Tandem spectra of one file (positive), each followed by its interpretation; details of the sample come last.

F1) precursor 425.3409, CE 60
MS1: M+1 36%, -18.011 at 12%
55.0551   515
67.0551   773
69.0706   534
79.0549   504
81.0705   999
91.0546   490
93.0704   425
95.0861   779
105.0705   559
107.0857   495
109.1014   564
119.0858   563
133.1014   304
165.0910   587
Tentative composition C29H45O2+. Confidence 0.86. Eluted at 659 s.
Peak assignments: 55.0551: C4H7+ | 67.0551: C5H7+ | 69.0706: C5H9+ | 79.0549: C6H7+ | 81.0705: C6H9+ | 91.0546: C7H7+ | 93.0704: C7H9+ | 95.0861: C7H11+ | 105.0705: C8H9+ | 107.0857: C8H11+ | 109.1014: C8H13+ | 119.0858: C9H11+ | 133.1014: C10H13+ | 165.0910: C10H13O2+

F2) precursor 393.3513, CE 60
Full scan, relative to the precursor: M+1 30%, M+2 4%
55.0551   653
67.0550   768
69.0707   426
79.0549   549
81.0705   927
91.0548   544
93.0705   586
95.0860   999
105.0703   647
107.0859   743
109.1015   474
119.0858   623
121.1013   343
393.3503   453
Tentative composition C29H45+. Confidence 0.74. Eluted at 661 s.
Peak assignments: 55.0551: C4H7+ | 67.0550: C5H7+ | 69.0707: C5H9+ | 79.0549: C6H7+ | 81.0705: C6H9+ | 91.0548: C7H7+ | 93.0705: C7H9+ | 95.0860: C7H11+ | 105.0703: C8H9+ | 107.0859: C8H11+ | 109.1015: C8H13+ | 119.0858: C9H11+ | 121.1013: C9H13+ | 393.3503: C29H45+ precursor

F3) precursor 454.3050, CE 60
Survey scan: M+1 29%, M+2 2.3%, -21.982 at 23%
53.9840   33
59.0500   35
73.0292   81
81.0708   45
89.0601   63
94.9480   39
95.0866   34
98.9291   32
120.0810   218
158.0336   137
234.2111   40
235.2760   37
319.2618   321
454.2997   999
Low-mass fragments fit 120.0810 C8H10N+, 89.0601 C4H9O2+, 73.0292 C3H5O2+. Commonly read as 120.0810 (phenylalanine immonium), 89.0601 (polyethylene glycol unit), though other structures fit. No confident formula. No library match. Eluted at 663 s.

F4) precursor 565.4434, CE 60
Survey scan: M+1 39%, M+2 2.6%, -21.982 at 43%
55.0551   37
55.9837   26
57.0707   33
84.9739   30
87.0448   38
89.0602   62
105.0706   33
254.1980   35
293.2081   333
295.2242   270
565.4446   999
Low-mass fragments fit 105.0706 C8H9+, 89.0602 C4H9O2+, 87.0448 C4H7O2+. Commonly read as 89.0602 (polyethylene glycol unit), though other structures fit. No confident formula. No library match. Eluted at 665 s.

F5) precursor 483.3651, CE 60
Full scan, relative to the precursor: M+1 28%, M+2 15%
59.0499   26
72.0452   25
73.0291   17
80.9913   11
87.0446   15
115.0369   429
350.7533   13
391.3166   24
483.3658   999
Tentative composition C26H52NaO6+. Confidence 0.60. Eluted at 668 s.
Peak assignments: 59.0499: C3H7O+ | 115.0369: C3H8NaO3+ | 483.3658: C26H52NaO6+ precursor

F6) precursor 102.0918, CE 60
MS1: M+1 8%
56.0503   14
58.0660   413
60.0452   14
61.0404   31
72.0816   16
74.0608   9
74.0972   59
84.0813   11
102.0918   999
Mass differences fit CO to 74.0972. Low-mass fragments fit 74.0972 C4H12N+. No confident formula. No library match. Eluted at 670 s.

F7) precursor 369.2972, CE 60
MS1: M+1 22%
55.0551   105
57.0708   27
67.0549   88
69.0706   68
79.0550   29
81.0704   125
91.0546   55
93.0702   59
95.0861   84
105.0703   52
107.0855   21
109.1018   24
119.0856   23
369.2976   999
Low-mass fragments fit 119.0856 C9H11+, 109.1018 C8H13+, 105.0703 C8H9+, 95.0861 C7H11+, 93.0702 C7H9+, 91.0546 C7H7+, 81.0704 C6H9+, 79.0550 C6H7+, 69.0706 C5H9+, 67.0549 C5H7+. Commonly read as 91.0546 (benzyl or tropylium), though other structures fit. No confident formula. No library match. Eluted at 672 s.

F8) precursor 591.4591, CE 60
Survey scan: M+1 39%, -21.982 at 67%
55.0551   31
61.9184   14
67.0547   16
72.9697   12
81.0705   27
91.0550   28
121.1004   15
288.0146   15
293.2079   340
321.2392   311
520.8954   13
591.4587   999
Tentative composition C34H64NaO6+. This ion alone may not settle the call. Eluted at 678 s.

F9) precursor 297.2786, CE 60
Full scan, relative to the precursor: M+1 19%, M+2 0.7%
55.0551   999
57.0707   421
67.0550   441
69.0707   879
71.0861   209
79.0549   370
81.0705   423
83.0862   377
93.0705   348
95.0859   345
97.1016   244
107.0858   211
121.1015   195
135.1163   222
Tentatively the lipid FA 18:1 methyl ester (C19H36O2, [M+H]+). Confidence 0.64. Eluted at 680 s.
Peak assignments: 55.0551: C4H7+ | 57.0707: C4H9+ | 67.0550: C5H7+ | 69.0707: C5H9+ | 71.0861: C5H11+ | 79.0549: C6H7+ | 81.0705: C6H9+ | 83.0862: C6H11+ | 93.0705: C7H9+ | 95.0859: C7H11+ | 97.1016: C7H13+ | 107.0858: C8H11+ (loss of C11H26O2) | 121.1015: C9H13+ (loss of C10H24O2)

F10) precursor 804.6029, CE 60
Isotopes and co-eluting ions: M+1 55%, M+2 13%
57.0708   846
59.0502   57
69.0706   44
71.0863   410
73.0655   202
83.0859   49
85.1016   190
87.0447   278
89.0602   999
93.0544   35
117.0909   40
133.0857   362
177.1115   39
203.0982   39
Tentatively CCCCCCCCCCCCCCOCCOCCOCCOCCOCCOCCOCCOCCOCCOCCOCCOCCOCCO or a related isomer (C40H82O14, [M+NH4]+). Class: Organooxygen compounds. Confidence 0.51. Eluted at 680 s.
Candidates for C40H82O14 [M+NH4]+, with the chance of each: CCCCCCCCCCCCCCOCCOCCOCCOCCOCCOCCOCCOCCOCCOCCOCCOCCOCCO: 51% | other: 49%
Peak assignments: 57.0708: C4H9+ | 59.0502: C3H7O+ | 69.0706: C5H9+ | 71.0863: C5H11+ | 73.0655: C4H9O+ | 83.0859: C6H11+ | 85.1016: C6H13+ | 87.0447: C4H7O2+ | 89.0602: C4H9O2+ | 117.0909: C6H13O2+ | 133.0857: C6H13O3+

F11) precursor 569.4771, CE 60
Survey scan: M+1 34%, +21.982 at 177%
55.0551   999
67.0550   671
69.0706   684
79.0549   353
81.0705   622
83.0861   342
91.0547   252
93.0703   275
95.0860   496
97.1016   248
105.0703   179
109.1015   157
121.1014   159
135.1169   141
Tentative composition C34H65O6+. This ion alone may not settle the call. Confidence 0.73. Eluted at 680 s.
Peak assignments: 55.0551: C4H7+ | 67.0550: C5H7+ | 69.0706: C5H9+ | 79.0549: C6H7+ | 81.0705: C6H9+ | 83.0861: C6H11+ | 91.0547: C7H7+ | 93.0703: C7H9+ | 95.0860: C7H11+ | 97.1016: C7H13+ | 105.0703: C8H9+ | 109.1015: C8H13+ | 121.1014: C9H13+ | 135.1169: C10H15+

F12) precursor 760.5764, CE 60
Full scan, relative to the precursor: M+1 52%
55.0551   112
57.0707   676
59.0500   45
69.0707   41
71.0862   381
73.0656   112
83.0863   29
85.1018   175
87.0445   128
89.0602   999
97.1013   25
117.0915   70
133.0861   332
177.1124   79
Tentatively CCCCCCCCCCCCCCOCCOCCOCCOCCOCCOCCOCCOCCOCCOCCOCCOCCO or a related isomer (C38H78O13, [M+NH4]+). Class: Organooxygen compounds. Confidence 0.52. Eluted at 680 s.
Candidates for C38H78O13 [M+NH4]+, with the chance of each: CCCCCCCCCCCCCCOCCOCCOCCOCCOCCOCCOCCOCCOCCOCCOCCOCCO: 52% | other: 48%
Peak assignments: 55.0551: C4H7+ | 57.0707: C4H9+ | 59.0500: C3H7O+ | 69.0707: C5H9+ | 71.0862: C5H11+ | 73.0656: C4H9O+ | 85.1018: C6H13+ | 87.0445: C4H7O2+ | 89.0602: C4H9O2+ | 117.0915: C6H13O2+ | 133.0861: C6H13O3+ | 177.1124: C8H17O4+

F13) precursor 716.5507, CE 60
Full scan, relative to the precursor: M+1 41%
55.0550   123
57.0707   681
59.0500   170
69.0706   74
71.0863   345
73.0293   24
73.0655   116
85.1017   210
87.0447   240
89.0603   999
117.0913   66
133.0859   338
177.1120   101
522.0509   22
Tentatively CCCCCCCCCCCCCCOCCOCCOCCOCCOCCOCCOCCOCCOCCOCCOCCO or a related isomer (C36H74O12, [M+NH4]+). Class: Organooxygen compounds. Confidence 0.56. Eluted at 682 s.
Candidates for C36H74O12 [M+NH4]+, with the chance of each: CCCCCCCCCCCCCCOCCOCCOCCOCCOCCOCCOCCOCCOCCOCCOCCO: 56% | other: 44%
Peak assignments: 55.0550: C4H7+ | 57.0707: C4H9+ | 59.0500: C3H7O+ | 69.0706: C5H9+ | 71.0863: C5H11+ | 73.0655: C4H9O+ | 85.1017: C6H13+ | 87.0447: C4H7O2+ | 89.0603: C4H9O2+ | 117.0913: C6H13O2+ | 133.0859: C6H13O3+ | 177.1120: C8H17O4+

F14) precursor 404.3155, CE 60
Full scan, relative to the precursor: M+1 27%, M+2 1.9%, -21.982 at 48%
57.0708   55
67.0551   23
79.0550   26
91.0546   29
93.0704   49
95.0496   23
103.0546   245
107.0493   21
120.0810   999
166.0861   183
[M+H]+ of C25H41NO3; probably Phe-C16:0, CCCCCCCCCCCCCCCC(=O)NC(Cc1ccccc1)C(=O)O or a near isomer. Confidence 0.81. Eluted at 683 s.
Candidates for C25H41NO3 [M+H]+, with the chance of each: Phe-C16:0, CCCCCCCCCCCCCCCC(=O)NC(Cc1ccccc1)C(=O)O: 81% | other: 19%
Peak assignments: 57.0708: C4H9+ | 93.0704: C7H9+ | 103.0546: C8H7+ | 120.0810: C8H10N+ | 166.0861: C9H12NO2+

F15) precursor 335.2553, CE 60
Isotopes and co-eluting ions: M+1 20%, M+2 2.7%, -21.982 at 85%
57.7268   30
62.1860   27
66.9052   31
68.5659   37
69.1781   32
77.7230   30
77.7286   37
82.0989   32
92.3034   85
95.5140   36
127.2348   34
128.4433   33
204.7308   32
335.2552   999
Ion formula C19H36NaO3+; adduct and structure open. This ion alone may not settle the call. Eluted at 685 s.

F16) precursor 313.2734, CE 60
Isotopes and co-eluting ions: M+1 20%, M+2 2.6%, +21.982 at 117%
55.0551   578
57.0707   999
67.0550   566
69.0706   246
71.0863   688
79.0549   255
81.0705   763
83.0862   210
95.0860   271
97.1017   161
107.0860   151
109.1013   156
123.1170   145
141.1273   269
Probably MG 16:0, C19H38O4, as [M+H-H2O]+. Confidence 0.86. Eluted at 685 s.
Peak assignments: 55.0551: C4H7+ | 57.0707: C4H9+ | 67.0550: C5H7+ | 69.0706: C5H9+ | 71.0863: C5H11+ | 79.0549: C6H7+ | 81.0705: C6H9+ | 83.0862: C6H11+ | 95.0860: C7H11+ | 97.1017: C7H13+ | 107.0860: C8H11+ | 109.1013: C8H13+ | 123.1170: C9H15+ (loss of C10H22O3) | 141.1273: C9H17O+ (loss of C10H20O2)

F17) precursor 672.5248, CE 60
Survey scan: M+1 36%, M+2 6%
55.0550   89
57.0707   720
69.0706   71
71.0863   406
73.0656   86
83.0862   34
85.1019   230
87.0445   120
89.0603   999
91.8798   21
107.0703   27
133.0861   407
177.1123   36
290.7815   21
Tentatively CCCCCCCCCCCCCCOCCOCCOCCOCCOCCOCCOCCOCCOCCOCCO or a related isomer (C34H70O11, [M+NH4]+). Class: Organooxygen compounds. Confidence 0.60. Eluted at 687 s.
Candidates for C34H70O11 [M+NH4]+, with the chance of each: CCCCCCCCCCCCCCOCCOCCOCCOCCOCCOCCOCCOCCOCCOCCO: 60% | other: 40%
Peak assignments: 55.0550: C4H7+ | 57.0707: C4H9+ | 69.0706: C5H9+ | 71.0863: C5H11+ | 73.0656: C4H9O+ | 85.1019: C6H13+ | 87.0445: C4H7O2+ | 89.0603: C4H9O2+ | 133.0861: C6H13O3+

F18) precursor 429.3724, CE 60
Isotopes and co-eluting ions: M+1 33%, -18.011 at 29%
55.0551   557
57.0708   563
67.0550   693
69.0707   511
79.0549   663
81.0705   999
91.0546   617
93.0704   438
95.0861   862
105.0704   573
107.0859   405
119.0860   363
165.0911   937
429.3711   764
Low-mass fragments fit 119.0860 C9H11+, 107.0859 C8H11+, 105.0704 C8H9+, 95.0861 C7H11+, 93.0704 C7H9+, 91.0546 C7H7+, 81.0705 C6H9+, 79.0549 C6H7+, 67.0550 C5H7+. Commonly read as 91.0546 (benzyl or tropylium), though other structures fit. No confident formula. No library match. Eluted at 687 s.

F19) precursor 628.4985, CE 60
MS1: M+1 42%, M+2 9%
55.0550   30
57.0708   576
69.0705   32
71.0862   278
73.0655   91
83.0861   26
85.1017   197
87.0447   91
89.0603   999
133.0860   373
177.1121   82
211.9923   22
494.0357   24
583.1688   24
C32H70NO10+; most likely C32H66O10 as [M+NH4]+. No structure assigned. Confidence 0.96. Eluted at 687 s.
Candidates for C32H66O10 [M+NH4]+, with the chance of each: CCCCCCCCCCCCCCOCCOCCOCCOCCOCCOCCOCCOCCOCCO: 30% | other: 70%
Peak assignments: 57.0708: C4H9+ | 71.0862: C5H11+ | 73.0655: C4H9O+ | 85.1017: C6H13+ | 87.0447: C4H7O2+ | 89.0603: C4H9O2+ | 133.0860: C6H13O3+ | 177.1121: C8H17O4+

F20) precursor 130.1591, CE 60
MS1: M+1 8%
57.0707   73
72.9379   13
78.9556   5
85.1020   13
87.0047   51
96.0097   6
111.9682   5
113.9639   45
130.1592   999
Tentative composition C8H20N+. Eluted at 691 s.

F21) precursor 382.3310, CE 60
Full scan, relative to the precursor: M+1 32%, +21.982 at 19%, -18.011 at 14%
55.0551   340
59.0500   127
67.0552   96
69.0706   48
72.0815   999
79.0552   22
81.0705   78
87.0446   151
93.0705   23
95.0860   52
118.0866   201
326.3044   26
Probably FA 18:1 amide of valine, C23H43NO3, as [M+H]+. Confidence 0.82. Eluted at 691 s.
Peak assignments: 55.0551: C4H7+ | 59.0500: C3H7O+ | 67.0552: C5H7+ | 69.0706: C5H9+ | 72.0815: C4H10N+ | 81.0705: C6H9+ | 87.0446: C4H7O2+ | 95.0860: C7H11+ | 118.0866: C5H12NO2+

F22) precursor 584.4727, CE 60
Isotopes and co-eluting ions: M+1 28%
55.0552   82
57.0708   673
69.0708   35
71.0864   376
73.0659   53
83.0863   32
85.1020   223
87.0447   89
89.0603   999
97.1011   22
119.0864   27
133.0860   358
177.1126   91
Tentatively CCCCCCCCCCCCCCOCCOCCOCCOCCOCCOCCOCCOCCO or a related isomer (C30H62O9, [M+NH4]+). Confidence 0.60. Eluted at 691 s.
Candidates for C30H62O9 [M+NH4]+, with the chance of each: CCCCCCCCCCCCCCOCCOCCOCCOCCOCCOCCOCCOCCO: 60% | other: 40%
Peak assignments: 55.0552: C4H7+ | 57.0708: C4H9+ | 71.0864: C5H11+ | 73.0659: C4H9O+ | 85.1020: C6H13+ | 87.0447: C4H7O2+ | 89.0603: C4H9O2+ | 133.0860: C6H13O3+ | 177.1126: C8H17O4+

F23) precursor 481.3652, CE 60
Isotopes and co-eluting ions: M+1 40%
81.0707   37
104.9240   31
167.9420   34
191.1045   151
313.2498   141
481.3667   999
Tentative composition C30H50NaO3+. A better scan would help confirm this. Eluted at 691 s.

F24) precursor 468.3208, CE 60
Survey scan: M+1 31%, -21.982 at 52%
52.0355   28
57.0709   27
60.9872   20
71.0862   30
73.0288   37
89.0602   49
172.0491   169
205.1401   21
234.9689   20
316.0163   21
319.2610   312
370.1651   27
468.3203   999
Low-mass fragments fit 89.0602 C4H9O2+, 73.0288 C3H5O2+, 71.0862 C5H11+. Commonly read as 89.0602 (polyethylene glycol unit), though other structures fit. No confident formula. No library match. Eluted at 695 s.

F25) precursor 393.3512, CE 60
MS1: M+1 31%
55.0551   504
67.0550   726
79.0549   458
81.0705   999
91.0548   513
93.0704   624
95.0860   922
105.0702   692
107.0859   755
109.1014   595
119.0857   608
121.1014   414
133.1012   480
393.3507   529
Formula candidates: C29H45+ (72% of fragment height). Under C29H45+: fragments: 133.1012 C10H13+, 121.1014 C9H13+, 119.0857 C9H11+, 109.1014 C8H13+, 107.0859 C8H11+, 105.0702 C8H9+, 95.0860 C7H11+, 93.0704 C7H9+, 91.0548 C7H7+, 81.0705 C6H9+, 79.0549 C6H7+, 67.0550 C5H7+, 55.0551 C4H7+. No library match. Eluted at 695 s.

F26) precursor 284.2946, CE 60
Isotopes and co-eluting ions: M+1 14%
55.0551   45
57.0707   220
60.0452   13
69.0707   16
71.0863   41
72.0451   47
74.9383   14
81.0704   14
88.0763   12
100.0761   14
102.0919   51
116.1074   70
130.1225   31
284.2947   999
Tentatively N,N-dimethylhexadecanamide, CCCCCCCCCCCCCCCC(=O)N(C)C or a related isomer (C18H37NO, [M+H]+). Class: Fatty Acyls. Confidence 0.61. Eluted at 695 s.
Candidates for C18H37NO [M+H]+, with the chance of each: N,N-dimethylhexadecanamide, CCCCCCCCCCCCCCCC(=O)N(C)C: 61% | other: 39%
Peak assignments: 55.0551: C4H7+ | 57.0707: C4H9+ | 60.0452: C2H6NO+ | 69.0707: C5H9+ | 71.0863: C5H11+ | 72.0451: C3H6NO+ | 81.0704: C6H9+ | 88.0763: C4H10NO+ (loss of C14H28) | 100.0761: C5H10NO+ (loss of C13H28) | 102.0919: C5H12NO+ (loss of C13H26) | 116.1074: C6H14NO+ (loss of C12H24) | 130.1225: C7H16NO+ (loss of C11H22) | 284.2947: C18H38NO+ precursor

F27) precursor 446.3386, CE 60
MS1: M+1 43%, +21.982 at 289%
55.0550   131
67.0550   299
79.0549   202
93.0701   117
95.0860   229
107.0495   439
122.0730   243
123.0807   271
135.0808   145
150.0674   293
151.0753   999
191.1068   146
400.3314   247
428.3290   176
Mass differences fit H2O to 428.3290. Low-mass fragments fit 135.0808 C9H11O+, 123.0807 C8H11O+, 107.0495 C7H7O+, 95.0860 C7H11+, 93.0701 C7H9+, 79.0549 C6H7+, 67.0550 C5H7+. No confident formula. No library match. Eluted at 697 s.

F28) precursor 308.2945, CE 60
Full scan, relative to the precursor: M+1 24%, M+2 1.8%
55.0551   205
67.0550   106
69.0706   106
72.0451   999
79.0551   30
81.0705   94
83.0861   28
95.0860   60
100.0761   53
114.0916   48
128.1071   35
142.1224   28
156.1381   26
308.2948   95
Tentatively the lipid FA 18:2 amide of dimethylamine (C20H37NO, [M+H]+). Confidence 0.57. Eluted at 697 s.
Peak assignments: 55.0551: C4H7+ | 67.0550: C5H7+ | 69.0706: C5H9+ | 72.0451: C3H6NO+ | 81.0705: C6H9+ | 95.0860: C7H11+ | 100.0761: C5H10NO+ | 114.0916: C6H12NO+ (loss of C14H26) | 308.2948: C20H38NO+ precursor

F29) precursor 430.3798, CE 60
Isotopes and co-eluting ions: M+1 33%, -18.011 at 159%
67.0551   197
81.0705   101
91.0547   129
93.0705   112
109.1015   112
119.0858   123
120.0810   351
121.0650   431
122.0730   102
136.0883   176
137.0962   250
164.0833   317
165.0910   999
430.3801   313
Low-mass fragments fit 121.0650 C8H9O+, 120.0810 C8H10N+, 119.0858 C9H11+, 109.1015 C8H13+, 93.0705 C7H9+, 91.0547 C7H7+, 81.0705 C6H9+. Commonly read as 120.0810 (phenylalanine immonium), though other structures fit. No confident formula. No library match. Eluted at 699 s.

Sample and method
Organism: Rattus norvegicus
Mass spectrometer: Thermo Q Exactive Orbitrap
Treatment: Rhododendron molle extract
Dose: 0.315 g/kg body weight
Time: 2 weeks
Material: feces
Health: CCl4-induced liver fibrosis
Sample: sample source: RM
Dataset: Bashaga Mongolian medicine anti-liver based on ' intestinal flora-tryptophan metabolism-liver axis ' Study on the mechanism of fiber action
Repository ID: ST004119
